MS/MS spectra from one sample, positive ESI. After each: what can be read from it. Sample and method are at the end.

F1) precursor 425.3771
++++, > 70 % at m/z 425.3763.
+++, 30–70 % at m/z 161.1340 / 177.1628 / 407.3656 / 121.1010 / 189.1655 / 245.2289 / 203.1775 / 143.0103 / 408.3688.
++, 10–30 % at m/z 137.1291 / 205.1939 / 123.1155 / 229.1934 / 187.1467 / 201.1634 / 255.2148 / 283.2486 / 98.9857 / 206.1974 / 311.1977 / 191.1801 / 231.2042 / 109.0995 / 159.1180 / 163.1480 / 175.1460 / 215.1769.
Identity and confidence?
The ion is C30H49O+. This scan alone may not settle the call. Retention 8.2 min.

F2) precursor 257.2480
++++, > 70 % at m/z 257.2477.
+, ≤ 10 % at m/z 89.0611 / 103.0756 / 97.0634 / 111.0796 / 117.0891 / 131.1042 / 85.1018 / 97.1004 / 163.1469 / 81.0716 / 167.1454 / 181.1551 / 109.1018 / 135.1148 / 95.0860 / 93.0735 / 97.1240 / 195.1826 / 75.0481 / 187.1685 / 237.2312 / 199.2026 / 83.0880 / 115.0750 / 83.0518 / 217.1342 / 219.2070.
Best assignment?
The ion is C16H33O2+. Retention 7.9 min.

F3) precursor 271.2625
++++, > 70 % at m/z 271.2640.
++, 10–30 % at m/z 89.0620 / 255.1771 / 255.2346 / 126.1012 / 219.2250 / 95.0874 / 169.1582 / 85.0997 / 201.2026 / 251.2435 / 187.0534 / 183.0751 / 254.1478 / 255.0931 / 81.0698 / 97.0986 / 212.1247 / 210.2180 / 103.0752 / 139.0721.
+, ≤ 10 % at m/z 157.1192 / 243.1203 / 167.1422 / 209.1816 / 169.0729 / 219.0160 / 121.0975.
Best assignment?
The ion is C17H35O2+. This scan alone may not settle the call. Much of the strong signal is not assigned to this ion. Retention 8.2 min.

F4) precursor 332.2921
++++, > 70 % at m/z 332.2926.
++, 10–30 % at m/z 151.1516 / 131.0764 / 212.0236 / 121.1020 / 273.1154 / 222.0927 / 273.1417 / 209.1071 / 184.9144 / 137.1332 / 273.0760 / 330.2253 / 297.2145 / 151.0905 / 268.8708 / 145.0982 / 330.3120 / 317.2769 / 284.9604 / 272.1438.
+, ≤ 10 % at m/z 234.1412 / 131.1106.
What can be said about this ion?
Tentative composition C20H39NNaO+. Another ion of the same compound would help confirm this. Much of the strong signal is not assigned to this ion. Retention 8.1 min.

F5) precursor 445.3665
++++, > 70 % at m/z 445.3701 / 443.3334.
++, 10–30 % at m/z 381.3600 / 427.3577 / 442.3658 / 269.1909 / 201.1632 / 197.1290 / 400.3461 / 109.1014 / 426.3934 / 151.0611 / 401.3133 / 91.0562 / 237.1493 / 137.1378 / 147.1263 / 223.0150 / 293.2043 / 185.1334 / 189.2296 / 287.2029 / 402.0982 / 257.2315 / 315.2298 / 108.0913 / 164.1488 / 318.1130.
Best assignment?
Tentative composition C29H49O3+. This scan alone may not settle the call. Much of the strong signal is not assigned to this ion. Retention 8.3 min.

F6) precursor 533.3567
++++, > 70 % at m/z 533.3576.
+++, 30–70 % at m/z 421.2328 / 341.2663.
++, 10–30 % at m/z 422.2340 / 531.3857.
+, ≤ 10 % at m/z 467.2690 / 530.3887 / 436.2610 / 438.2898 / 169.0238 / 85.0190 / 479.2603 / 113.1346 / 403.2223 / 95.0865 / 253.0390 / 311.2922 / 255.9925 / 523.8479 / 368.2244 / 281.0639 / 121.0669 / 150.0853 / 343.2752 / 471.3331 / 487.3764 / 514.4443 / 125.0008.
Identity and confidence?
Small ions: 169.0238 C6H5N2O4+, 95.0865 C7H11+. Retention 8.2 min.

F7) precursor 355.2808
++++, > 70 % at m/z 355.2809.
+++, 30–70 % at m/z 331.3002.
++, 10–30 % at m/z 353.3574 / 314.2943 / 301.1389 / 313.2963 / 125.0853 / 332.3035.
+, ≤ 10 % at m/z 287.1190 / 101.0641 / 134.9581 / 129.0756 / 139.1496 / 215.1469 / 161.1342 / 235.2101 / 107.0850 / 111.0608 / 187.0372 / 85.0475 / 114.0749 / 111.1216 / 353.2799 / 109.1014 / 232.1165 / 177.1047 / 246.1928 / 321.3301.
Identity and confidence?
Small ions: 109.1014 C8H13+, 107.0850 C8H11+. Retention 8.3 min.

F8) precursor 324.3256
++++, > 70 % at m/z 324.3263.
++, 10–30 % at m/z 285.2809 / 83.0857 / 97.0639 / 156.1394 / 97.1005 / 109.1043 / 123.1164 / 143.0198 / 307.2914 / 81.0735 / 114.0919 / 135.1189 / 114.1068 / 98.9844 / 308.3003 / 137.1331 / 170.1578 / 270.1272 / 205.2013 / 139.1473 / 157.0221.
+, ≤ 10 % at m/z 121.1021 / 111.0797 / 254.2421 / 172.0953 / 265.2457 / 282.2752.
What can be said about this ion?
The ion is C21H42NO+. This scan alone may not settle the call. Retention 8.4 min.

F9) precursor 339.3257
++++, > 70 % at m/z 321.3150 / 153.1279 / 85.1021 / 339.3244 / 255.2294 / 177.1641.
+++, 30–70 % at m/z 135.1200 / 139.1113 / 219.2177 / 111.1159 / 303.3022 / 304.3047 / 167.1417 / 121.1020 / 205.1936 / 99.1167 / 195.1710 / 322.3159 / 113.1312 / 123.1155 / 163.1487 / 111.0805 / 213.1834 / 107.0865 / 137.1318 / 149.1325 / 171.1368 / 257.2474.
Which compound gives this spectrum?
Likely the lipid FA 22:1 (C22H42O2, [M+H]+). Retention 7.9 min.

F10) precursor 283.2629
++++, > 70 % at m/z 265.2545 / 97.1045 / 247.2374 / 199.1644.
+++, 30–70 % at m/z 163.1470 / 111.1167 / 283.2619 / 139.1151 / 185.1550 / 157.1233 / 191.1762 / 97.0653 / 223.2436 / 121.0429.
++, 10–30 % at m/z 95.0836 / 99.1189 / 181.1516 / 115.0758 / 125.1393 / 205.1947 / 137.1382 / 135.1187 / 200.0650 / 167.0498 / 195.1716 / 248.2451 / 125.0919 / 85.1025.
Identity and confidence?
The ion is C18H35O2+. Much of the strong signal is not assigned to this ion. Retention 8.1 min.

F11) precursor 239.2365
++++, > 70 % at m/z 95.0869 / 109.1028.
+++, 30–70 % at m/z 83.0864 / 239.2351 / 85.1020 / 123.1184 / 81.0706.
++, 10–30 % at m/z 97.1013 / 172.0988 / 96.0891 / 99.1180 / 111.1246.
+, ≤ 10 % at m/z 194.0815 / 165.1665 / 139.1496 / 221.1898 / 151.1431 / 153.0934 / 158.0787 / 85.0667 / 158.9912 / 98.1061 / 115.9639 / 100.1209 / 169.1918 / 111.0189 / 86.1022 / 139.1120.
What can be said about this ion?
The ion is C16H31O+. This scan alone may not settle the call. Retention 7.8 min.

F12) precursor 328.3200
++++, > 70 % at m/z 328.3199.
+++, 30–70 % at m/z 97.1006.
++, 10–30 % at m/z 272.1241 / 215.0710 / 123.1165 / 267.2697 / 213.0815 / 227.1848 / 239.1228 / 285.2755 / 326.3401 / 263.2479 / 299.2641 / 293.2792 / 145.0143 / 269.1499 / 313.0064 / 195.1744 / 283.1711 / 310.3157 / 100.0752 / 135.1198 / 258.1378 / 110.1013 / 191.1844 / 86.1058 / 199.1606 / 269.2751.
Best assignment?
Tentative composition C20H42NO2+. This scan alone may not settle the call. Much of the strong signal is not assigned to this ion. Retention 8.2 min.

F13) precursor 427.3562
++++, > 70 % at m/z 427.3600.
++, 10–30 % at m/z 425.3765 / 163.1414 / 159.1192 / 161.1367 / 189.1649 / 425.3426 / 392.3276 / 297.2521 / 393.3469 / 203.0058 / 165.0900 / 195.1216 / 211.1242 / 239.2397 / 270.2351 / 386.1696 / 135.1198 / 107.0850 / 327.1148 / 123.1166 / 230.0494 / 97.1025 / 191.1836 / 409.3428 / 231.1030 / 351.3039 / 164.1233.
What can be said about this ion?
Tentative composition C29H47O2+. Much of the strong signal is not assigned to this ion. Retention 8.3 min.

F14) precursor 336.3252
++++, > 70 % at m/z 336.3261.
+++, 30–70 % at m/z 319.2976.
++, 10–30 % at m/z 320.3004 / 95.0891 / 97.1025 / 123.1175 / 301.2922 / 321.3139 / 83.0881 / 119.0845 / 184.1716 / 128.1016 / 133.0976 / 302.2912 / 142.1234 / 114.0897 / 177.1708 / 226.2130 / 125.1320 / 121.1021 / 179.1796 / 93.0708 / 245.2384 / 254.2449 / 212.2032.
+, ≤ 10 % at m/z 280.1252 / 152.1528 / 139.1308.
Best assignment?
Likely the lipid FA 22:2 amide (C22H41NO, [M+H]+). Retention 8.3 min.

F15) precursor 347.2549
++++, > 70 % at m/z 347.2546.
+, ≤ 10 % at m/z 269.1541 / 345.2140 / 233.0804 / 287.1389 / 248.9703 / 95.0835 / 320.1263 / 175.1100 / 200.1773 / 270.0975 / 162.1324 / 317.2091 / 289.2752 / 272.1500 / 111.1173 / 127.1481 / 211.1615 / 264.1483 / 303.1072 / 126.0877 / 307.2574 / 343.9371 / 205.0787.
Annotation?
Tentative composition C20H36NaO3+. Another ion of the same compound would help confirm this. Retention 7.8 min.

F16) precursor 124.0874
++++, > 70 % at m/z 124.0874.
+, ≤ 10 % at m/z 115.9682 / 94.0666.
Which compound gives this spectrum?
Ion C6H10N3+, likely [M+H]+ of C6H9N3; structure open. Retention 8.2 min.

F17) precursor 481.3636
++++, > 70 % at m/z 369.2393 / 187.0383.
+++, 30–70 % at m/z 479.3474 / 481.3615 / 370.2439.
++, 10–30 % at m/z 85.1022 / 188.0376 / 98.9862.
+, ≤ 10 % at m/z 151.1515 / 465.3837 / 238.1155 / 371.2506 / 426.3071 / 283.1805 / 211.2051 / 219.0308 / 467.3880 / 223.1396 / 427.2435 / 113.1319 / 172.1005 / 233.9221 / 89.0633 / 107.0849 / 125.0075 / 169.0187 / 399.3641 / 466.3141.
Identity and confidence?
Small ions: 113.1319 C8H17+, 107.0849 C8H11+, 85.1022 C6H13+. Retention 8.4 min.

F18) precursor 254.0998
++++, > 70 % at m/z 172.0979 [C8H14NO3+] / 254.1003 [precursor].
++, 10–30 % at m/z 186.1105 / 165.0745 / 85.1107 / 97.1064 / 87.0452 / 172.1189 / 85.0978 / 125.0963 [C8H13O+] / 111.1166 [C8H15+] / 81.0680 / 153.1648 / 137.1307 / 123.1186 / 246.1271.
+, ≤ 10 % at m/z 194.0789 [C8H13NNaO3+] / 229.1425 / 83.0852 [C6H11+] / 173.0977 / 112.0750 [C6H10NO+] / 95.0865 [C7H11+] / 171.1238 / 239.1165 / 252.2466 / 171.8058 / 235.1338 / 235.2435.
What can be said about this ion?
Tentative composition C10H17NNaO5+. Retention 8.2 min.
Candidates for C10H17NO5 [M+Na]+, with the chance of each: 2-[acetyl(2-acetyloxyethyl)amino]ethyl acetate, CC(=O)OCCN(CCOC(C)=O)C(C)=O 0.37; something else 0.63

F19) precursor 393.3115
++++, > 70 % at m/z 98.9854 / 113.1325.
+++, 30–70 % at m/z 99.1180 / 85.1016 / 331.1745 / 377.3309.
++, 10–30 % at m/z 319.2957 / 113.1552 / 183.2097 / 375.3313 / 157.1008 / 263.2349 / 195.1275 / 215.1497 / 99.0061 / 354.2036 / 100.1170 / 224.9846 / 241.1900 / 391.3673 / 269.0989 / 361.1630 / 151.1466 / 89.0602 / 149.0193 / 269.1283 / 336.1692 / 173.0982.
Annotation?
Tentative composition C21H46O4P+. This scan alone may not settle the call. Much of the strong signal is not assigned to this ion. Retention 8.2 min.

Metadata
Organism: Homo sapiens
Acquired on: maXis
Preparation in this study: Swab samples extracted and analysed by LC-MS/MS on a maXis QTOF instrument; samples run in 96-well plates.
Material: skin of right hand
Title: Amazon skin and environmental samples
Repository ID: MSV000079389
